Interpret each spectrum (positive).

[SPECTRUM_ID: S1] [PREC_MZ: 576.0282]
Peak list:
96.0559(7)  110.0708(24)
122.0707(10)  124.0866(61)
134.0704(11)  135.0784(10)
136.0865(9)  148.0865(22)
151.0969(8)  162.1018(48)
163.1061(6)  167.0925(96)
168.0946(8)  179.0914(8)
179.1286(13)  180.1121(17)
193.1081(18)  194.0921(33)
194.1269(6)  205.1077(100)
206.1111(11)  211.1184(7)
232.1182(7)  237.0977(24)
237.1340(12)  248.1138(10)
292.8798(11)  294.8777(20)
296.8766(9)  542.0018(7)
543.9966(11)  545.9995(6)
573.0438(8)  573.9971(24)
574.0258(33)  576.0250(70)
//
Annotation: Fragments with one fitting formula: 162.1018 C9H12N3+, 148.0865 C8H10N3+, 136.0865 C7H10N3+, 124.0866 C6H10N3+, 122.0707 C6H8N3+, 110.0708 C5H8N3+. Possible markers: 110.0708 (histidine immonium). It comes off at 6.1 min.

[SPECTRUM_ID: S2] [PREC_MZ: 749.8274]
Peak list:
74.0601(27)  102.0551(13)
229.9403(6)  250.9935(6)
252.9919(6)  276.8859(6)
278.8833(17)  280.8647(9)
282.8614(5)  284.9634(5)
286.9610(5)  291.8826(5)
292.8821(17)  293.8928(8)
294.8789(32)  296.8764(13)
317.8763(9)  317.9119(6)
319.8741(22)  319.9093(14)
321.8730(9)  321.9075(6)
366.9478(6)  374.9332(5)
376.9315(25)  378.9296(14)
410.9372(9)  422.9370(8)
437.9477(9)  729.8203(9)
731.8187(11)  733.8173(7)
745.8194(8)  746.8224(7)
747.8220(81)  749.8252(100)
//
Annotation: Precursor loses HF to 729.8203. Fragments with one fitting formula: 102.0551 C4H8NO2+, 74.0601 C3H8NO+. It comes off at 6.1 min.

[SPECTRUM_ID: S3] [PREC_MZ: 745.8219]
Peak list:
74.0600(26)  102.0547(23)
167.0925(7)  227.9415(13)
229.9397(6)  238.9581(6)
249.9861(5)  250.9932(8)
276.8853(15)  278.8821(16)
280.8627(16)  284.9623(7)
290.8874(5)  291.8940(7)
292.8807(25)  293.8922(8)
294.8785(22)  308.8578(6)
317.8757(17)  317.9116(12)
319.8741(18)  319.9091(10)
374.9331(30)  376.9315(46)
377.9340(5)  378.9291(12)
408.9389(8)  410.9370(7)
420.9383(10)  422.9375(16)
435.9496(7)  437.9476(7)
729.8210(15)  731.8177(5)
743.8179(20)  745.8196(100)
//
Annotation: Fragments with one fitting formula: 102.0547 C4H8NO2+, 74.0600 C3H8NO+. It comes off at 6.1 min.

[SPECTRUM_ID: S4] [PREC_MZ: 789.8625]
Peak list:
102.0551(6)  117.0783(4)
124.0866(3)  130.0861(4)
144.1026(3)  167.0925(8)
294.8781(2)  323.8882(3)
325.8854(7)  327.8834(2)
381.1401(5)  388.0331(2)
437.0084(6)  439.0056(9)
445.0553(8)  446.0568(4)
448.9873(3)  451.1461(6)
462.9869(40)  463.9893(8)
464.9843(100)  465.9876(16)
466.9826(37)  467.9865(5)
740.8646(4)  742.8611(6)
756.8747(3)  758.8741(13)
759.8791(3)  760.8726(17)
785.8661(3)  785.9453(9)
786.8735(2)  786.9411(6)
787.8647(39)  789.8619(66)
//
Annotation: Fragments with one fitting formula: 102.0551 C4H8NO2+. It comes off at 6.2 min.

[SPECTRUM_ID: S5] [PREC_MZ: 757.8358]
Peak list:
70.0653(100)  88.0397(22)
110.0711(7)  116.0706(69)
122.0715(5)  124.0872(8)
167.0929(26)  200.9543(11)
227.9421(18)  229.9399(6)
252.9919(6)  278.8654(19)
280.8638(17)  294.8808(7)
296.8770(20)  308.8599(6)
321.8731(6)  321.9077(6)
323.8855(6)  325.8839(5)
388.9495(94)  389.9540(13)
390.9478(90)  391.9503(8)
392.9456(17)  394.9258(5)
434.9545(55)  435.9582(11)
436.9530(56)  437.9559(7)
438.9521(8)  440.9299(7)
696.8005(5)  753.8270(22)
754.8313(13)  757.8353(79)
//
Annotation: Fragments with one fitting formula: 116.0706 C5H10NO2+, 110.0711 C5H8N3+, 88.0397 C3H6NO2+, 70.0653 C4H8N+. Possible markers: 70.0653 (proline immonium). It comes off at 6.2 min.

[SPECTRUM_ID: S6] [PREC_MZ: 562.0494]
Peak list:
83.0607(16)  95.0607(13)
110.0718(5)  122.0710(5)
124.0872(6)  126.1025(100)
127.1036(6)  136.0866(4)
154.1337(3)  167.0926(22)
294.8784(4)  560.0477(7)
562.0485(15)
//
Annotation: Fragments with one fitting formula: 126.1025 C6H12N3+, 95.0607 C5H7N2+, 83.0607 C4H7N2+. It comes off at 6.2 min.

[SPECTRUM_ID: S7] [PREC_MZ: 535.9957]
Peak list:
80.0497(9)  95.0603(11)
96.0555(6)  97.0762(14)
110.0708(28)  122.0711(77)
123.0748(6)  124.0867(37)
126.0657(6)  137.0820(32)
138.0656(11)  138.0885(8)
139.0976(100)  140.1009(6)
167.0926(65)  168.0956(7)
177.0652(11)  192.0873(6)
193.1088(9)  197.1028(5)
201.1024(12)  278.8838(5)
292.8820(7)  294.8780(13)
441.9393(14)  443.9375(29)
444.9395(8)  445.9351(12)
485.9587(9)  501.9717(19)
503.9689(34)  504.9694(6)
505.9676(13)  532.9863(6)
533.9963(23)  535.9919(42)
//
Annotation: Precursor loses CH4O to 503.9689. Fragments with one fitting formula: 139.0976 C6H11N4+, 138.0656 C6H8N3O+, 137.0820 C6H9N4+, 124.0867 C6H10N3+, 122.0711 C6H8N3+, 110.0708 C5H8N3+, 97.0762 C5H9N2+, 95.0603 C5H7N2+. Possible markers: 110.0708 (histidine immonium). It comes off at 6.2 min.

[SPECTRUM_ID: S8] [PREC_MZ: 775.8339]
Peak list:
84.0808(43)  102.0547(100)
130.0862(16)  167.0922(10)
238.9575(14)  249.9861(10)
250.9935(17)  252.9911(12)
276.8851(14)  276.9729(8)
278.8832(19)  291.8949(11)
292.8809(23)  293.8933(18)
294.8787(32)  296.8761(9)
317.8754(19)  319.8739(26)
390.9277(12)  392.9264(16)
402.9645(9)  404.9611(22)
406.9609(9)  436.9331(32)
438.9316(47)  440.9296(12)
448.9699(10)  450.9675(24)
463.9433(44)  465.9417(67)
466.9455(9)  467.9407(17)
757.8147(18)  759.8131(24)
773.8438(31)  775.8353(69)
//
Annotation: Fragments with one fitting formula: 130.0862 C6H12NO2+, 102.0547 C4H8NO2+, 84.0808 C5H10N+. Possible markers: 84.0808 (lysine or pipecolate immonium). It comes off at 6.3 min.

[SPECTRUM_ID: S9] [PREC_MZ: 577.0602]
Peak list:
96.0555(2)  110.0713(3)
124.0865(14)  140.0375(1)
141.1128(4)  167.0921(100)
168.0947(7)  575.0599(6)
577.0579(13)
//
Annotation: Fragments with one fitting formula: 124.0865 C6H10N3+. It comes off at 6.3 min.

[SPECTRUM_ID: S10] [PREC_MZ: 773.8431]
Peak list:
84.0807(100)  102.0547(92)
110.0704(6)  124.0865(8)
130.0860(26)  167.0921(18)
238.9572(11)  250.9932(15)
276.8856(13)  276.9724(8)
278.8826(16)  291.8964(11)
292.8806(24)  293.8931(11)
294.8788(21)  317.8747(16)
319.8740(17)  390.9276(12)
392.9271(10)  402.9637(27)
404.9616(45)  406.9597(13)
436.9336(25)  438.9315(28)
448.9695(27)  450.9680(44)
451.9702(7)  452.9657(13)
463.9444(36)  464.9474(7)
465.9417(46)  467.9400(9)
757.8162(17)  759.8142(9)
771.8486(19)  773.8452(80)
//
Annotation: Fragments with one fitting formula: 130.0860 C6H12NO2+, 124.0865 C6H10N3+, 110.0704 C5H8N3+, 102.0547 C4H8NO2+, 84.0807 C5H10N+. Possible markers: 84.0807 (lysine or pipecolate immonium). It comes off at 6.3 min.

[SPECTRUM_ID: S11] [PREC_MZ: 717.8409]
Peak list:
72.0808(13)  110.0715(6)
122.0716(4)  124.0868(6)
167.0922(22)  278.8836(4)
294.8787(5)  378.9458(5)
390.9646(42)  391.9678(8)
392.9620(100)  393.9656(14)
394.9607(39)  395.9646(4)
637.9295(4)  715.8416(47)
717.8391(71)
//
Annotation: Fragments with one fitting formula: 124.0868 C6H10N3+, 72.0808 C4H10N+. It comes off at 6.3 min.

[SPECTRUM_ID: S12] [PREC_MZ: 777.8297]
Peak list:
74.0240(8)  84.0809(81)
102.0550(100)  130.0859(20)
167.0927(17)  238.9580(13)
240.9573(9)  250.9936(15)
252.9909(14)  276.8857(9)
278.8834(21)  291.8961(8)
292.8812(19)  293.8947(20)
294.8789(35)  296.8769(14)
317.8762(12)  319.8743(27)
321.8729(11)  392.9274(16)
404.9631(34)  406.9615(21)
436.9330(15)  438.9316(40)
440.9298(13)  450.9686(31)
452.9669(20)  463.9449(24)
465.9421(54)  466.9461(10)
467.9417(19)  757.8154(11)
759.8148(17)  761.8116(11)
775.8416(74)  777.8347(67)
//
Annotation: Fragments with one fitting formula: 130.0859 C6H12NO2+, 102.0550 C4H8NO2+, 84.0809 C5H10N+, 74.0240 C2H4NO2+. Possible markers: 84.0809 (lysine or pipecolate immonium). It comes off at 6.4 min.

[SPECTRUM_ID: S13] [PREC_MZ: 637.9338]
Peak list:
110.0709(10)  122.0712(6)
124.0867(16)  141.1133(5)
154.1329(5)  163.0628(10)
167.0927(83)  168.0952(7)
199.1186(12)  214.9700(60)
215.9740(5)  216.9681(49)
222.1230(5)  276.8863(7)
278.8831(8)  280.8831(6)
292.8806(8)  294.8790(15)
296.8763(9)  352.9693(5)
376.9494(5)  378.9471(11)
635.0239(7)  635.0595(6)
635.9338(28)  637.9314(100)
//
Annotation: Likely inorganic or metal-containing ion. It comes off at 6.4 min.

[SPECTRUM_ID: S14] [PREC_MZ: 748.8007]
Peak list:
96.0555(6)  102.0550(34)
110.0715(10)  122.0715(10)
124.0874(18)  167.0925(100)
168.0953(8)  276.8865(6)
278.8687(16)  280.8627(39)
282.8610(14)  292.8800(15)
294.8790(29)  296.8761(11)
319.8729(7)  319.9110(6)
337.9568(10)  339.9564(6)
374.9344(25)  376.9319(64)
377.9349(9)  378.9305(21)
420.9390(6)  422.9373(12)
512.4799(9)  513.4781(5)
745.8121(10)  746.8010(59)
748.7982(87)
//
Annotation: Fragments with one fitting formula: 102.0550 C4H8NO2+, 96.0555 C4H6N3+. It comes off at 6.4 min.

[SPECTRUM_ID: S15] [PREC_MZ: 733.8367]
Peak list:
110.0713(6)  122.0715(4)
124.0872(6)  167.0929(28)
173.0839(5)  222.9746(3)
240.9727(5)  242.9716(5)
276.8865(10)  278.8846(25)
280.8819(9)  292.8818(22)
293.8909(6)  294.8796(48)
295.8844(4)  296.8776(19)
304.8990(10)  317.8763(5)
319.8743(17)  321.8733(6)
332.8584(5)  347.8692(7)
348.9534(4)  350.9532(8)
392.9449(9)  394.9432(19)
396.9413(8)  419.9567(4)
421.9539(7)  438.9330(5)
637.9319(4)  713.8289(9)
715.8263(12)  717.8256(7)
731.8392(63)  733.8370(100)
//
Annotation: Precursor loses H2O to 715.8263, HF to 713.8289. Fragments with one fitting formula: 110.0713 C5H8N3+. It comes off at 6.4 min.

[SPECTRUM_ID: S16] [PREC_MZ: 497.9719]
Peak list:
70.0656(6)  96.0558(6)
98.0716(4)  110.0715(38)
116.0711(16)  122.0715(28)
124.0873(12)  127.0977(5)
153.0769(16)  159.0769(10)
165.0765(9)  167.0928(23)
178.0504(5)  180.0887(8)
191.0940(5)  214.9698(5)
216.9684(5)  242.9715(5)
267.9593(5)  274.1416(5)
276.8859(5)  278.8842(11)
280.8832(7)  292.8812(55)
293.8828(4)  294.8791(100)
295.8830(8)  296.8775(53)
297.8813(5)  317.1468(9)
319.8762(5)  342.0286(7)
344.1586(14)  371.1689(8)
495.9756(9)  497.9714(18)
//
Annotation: Fragments with one fitting formula: 153.0769 C6H9N4O+, 127.0977 C5H11N4+, 96.0558 C4H6N3+, 70.0656 C4H8N+. It comes off at 6.4 min.

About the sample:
Sample origin: Suberea (sponge)
Sample metadata: extract: dichloromethane-methanol (1:1); method: C18 reversed phase, positive ESI, Bruker ImpactII Qq-TOF; setting: Solomon Islands; material: frozen sponge tissue
Project: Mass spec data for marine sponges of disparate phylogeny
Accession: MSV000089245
